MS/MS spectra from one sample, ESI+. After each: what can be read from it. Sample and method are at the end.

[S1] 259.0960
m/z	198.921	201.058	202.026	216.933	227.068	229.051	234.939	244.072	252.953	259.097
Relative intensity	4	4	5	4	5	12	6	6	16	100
Tentative composition C15H15O4+. Observed at 6.8 min.

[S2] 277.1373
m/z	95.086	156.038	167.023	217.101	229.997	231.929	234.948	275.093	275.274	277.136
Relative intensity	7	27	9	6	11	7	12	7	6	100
By mass alone: 95.086 C7H11+. Formula: undetermined. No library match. Observed at 6.9 min.

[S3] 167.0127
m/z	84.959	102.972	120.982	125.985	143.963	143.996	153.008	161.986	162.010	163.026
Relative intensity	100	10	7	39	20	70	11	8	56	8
Likely inorganic or metal-containing ion. (p = 0.80). Observed at 6.9 min.

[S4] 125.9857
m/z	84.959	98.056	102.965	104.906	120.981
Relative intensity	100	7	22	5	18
Likely calcium adduct ion: CaC3H4NO2+. (p = 0.65). Observed at 6.8 min.

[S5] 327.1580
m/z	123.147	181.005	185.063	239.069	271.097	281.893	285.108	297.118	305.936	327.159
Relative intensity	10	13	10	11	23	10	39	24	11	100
Ion formula C20H23O4+; adduct and structure open. This scan alone may not settle the call. Observed at 7.0 min.

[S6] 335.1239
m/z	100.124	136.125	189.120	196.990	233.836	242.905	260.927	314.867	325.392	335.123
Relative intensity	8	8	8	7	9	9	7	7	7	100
Ion formula C19H20NaO4+; adduct and structure open. Another ion of the same compound would help confirm this. Observed at 6.8 min.

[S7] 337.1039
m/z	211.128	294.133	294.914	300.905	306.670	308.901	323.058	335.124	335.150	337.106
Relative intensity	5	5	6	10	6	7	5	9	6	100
Tentative composition C18H18NaO5+. This scan alone may not settle the call. Observed at 6.7 min.

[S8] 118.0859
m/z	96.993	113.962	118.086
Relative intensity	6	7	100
Ion formula C5H12NO2+; adduct and structure open. This scan alone may not settle the call. Observed at 6.9 min.

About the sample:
Organism or sample type: Citrus sinensis
MS platform: maXis 4G
Preparation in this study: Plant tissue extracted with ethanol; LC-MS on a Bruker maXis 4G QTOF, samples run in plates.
Hlb disease rating: 3
Genotype: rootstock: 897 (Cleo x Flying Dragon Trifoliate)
Health: Non-Survivor
Material: Leaf
Strain: Ruby Red
Data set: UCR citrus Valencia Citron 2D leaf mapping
